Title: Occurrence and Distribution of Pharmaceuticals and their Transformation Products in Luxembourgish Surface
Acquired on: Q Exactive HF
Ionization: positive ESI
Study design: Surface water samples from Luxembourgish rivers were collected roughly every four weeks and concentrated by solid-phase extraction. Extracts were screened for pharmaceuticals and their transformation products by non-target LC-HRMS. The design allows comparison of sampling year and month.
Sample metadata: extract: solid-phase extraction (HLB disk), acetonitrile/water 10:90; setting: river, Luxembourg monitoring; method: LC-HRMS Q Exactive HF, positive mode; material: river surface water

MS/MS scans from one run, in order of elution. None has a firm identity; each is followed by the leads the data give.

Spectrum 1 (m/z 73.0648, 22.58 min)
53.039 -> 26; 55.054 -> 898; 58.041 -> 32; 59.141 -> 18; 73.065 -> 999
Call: Ion C4H9O+, likely [M+H]+ of C4H8O; structure open. Likely class: Organooxygen compounds. (p = 0.95).
Fragment ions: 73.065 precursor; 55.054 C4H7+ (loss of H2O)
Structure candidates for C4H8O [M+H]+, most likely first: Butanone, CCC(C)=O: 0.47; 2-methylpropanal, CC(C)C=O: 0.11; not listed: 0.42

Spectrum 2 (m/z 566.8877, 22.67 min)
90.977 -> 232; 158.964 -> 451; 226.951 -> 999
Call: Reads as inorganic or metal-containing ion. (p = 0.80)

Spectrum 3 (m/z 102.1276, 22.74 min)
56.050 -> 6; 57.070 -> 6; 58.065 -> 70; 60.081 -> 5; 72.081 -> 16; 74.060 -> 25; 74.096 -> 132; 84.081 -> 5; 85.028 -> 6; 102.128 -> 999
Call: Likely Triethylamine, CCN(CC)CC (C6H15N, [M+H]+). Likely class: Organonitrogen compounds. (p = 0.76).
Fragment ions: 102.128 precursor; 74.096 C4H12N+ (loss of C2H4); 72.081 C4H10N+ (loss of C2H6); 58.065 C3H8N+ (loss of C3H8); 57.070 C4H9+ (loss of C2H7N)
Structure candidates for C6H15N [M+H]+, most likely first: Triethylamine, CCN(CC)CC: 0.76; not listed: 0.24

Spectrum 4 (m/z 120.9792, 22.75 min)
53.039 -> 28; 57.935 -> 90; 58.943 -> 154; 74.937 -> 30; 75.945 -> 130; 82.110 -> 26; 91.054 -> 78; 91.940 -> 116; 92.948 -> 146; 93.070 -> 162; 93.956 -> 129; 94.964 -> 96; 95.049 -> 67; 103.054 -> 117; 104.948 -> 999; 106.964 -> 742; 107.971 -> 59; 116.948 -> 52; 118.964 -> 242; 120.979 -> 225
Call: Reads as inorganic or metal-containing ion. (p = 0.80)

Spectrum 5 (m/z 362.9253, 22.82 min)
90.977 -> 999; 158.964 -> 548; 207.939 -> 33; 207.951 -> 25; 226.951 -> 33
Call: Reads as salt cluster ion (C5H5O10Na6+). (p = 0.94)

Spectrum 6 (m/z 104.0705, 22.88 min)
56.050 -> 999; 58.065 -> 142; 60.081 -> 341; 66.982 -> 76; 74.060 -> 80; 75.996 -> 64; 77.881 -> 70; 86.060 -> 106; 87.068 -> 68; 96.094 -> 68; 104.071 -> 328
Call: Ion C4H10NO2+, likely [M+H]+ of C4H9NO2; structure open. (p = 0.87).
Fragment ions: 104.071 precursor; 86.060 C4H8NO+ (loss of H2O); 74.060 C3H8NO+ (loss of CH2O); 60.081 C3H10N+ (loss of CO2); 58.065 C3H8N+ (loss of CH2O2); 56.050 C3H6N+ (loss of CH4O2)

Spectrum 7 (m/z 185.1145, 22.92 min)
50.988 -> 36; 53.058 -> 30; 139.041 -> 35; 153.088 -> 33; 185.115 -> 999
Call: Tentative composition C8H18NaO3+. A better scan would help confirm this.

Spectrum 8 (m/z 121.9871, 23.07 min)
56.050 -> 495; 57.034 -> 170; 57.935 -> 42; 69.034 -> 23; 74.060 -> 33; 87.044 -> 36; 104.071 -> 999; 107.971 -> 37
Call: Reads as inorganic or metal-containing ion. A better scan would help confirm this. (p = 0.75)

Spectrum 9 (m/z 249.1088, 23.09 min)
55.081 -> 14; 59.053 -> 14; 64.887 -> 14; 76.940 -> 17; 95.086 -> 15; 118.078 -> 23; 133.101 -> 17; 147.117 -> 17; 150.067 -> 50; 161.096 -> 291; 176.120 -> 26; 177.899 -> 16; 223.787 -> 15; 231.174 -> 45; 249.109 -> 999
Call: Small ions: 147.117 C11H15+, 133.101 C10H13+, 95.086 C7H11+.

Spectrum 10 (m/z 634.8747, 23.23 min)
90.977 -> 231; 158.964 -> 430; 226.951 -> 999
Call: Reads as inorganic or metal-containing ion. (p = 0.80)

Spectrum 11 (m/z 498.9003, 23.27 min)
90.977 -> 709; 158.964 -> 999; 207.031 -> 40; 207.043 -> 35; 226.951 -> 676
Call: Reads as salt cluster ion (C7H3O10F6Na6+). (p = 0.96)

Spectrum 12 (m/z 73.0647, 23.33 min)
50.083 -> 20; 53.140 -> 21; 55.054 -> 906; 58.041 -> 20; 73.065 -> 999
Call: Ion C4H9O+, likely [M+H]+ of C4H8O; structure open. Likely class: Organooxygen compounds. (p = 0.95).
Fragment ions: 73.065 precursor; 55.054 C4H7+ (loss of H2O)
Structure candidates for C4H8O [M+H]+, most likely first: Butanone, CCC(C)=O: 0.47; 2-methylpropanal, CC(C)C=O: 0.11; not listed: 0.42

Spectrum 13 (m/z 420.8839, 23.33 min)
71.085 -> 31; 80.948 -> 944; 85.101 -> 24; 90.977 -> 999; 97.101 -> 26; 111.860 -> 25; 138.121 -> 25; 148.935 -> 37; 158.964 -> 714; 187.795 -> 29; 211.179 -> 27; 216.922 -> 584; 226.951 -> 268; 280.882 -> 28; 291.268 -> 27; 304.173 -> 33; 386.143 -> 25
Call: Reads as inorganic or metal-containing ion. (p = 0.80)

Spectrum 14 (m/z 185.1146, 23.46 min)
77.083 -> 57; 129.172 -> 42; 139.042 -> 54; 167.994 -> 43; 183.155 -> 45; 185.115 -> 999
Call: Tentative composition C8H18NaO3+. A better scan would help confirm this.

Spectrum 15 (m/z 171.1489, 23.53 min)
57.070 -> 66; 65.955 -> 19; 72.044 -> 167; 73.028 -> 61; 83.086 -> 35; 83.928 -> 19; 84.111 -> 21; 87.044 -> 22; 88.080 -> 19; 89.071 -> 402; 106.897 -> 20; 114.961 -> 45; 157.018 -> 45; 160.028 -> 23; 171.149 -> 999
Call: Tentative composition C9H19N2O+. The call may need more than this one scan. (p = 0.74).
Fragment ions: 171.149 precursor; 89.071 C3H9N2O+ (loss of C6H10); 83.086 C6H11+ (loss of C3H8N2O); 72.044 C3H6NO+ (loss of C6H13N); 57.070 C4H9+
Structure candidates for C9H18N2O [M+H]+, most likely first: 3-Cyclohexyl-1,1-dimethylurea, CN(C)C(=O)NC1CCCCC1: 0.46; not listed: 0.54

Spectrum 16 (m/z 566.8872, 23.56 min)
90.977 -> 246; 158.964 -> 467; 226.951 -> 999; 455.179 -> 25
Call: Reads as inorganic or metal-containing ion. (p = 0.80)

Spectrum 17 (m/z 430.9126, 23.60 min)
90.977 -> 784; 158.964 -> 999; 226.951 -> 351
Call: Reads as inorganic or metal-containing ion. (p = 0.80)

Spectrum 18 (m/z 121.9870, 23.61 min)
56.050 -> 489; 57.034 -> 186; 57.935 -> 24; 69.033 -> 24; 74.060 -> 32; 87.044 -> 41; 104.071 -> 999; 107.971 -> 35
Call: Reads as inorganic or metal-containing ion. A better scan would help confirm this. (p = 0.70)

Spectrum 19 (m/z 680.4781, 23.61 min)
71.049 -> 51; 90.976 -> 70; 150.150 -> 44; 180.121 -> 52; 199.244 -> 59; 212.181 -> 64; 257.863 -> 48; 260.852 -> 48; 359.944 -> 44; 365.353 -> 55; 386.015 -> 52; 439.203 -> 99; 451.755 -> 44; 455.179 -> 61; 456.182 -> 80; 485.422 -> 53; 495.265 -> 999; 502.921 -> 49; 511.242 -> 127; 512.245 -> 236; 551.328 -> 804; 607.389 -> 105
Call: [M+NH4]+ of C42H63O4P; a weak lead is Tris(2,4-di-tert-butylphenyl)phosphate, CC(C)(C)c1ccc(OP(=O)(Oc2ccc(C(C)(C)C)cc2C(C)(C)C)Oc2ccc(C(C)(C)C)cc2C(C)(C)C)c(C(C)(C)C)c1 or something close to it. (p = 0.55).
Fragment ions: 607.389 C38H56O4P+ (loss of C4H11N); 551.328 C34H48O4P+; 495.265 C30H40O4P+; 439.203 C26H32O4P+; 71.049 C4H7O+
Structure candidates for C42H63O4P [M+NH4]+, most likely first: Tris(2,4-di-tert-butylphenyl)phosphate, CC(C)(C)c1ccc(OP(=O)(Oc2ccc(C(C)(C)C)cc2C(C)(C)C)Oc2ccc(C(C)(C)C)cc2C(C)(C)C)c(C(C)(C)C)c1: 0.32; tris(3,5-ditert-butylphenyl) phosphate, CC(C)(C)c1cc(OP(=O)(Oc2cc(C(C)(C)C)cc(C(C)(C)C)c2)Oc2cc(C(C)(C)C)cc(C(C)(C)C)c2)cc(C(C)(C)C)c1: 0.04; not listed: 0.64

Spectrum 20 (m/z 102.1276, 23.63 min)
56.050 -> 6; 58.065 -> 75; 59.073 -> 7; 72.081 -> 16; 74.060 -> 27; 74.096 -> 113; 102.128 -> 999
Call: Likely Triethylamine, CCN(CC)CC (C6H15N, [M+H]+). Likely class: Organonitrogen compounds. (p = 0.77).
Fragment ions: 102.128 precursor; 74.096 C4H12N+ (loss of C2H4); 72.081 C4H10N+ (loss of C2H6); 58.065 C3H8N+ (loss of C3H8)
Structure candidates for C6H15N [M+H]+, most likely first: Triethylamine, CCN(CC)CC: 0.77; not listed: 0.23

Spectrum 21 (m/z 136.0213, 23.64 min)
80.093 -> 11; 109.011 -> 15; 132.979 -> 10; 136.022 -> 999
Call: The ion is C7H6NS+.

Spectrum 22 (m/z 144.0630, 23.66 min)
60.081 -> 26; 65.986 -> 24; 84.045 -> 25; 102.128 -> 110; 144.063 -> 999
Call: Tentative composition C4H11NNaO3+.
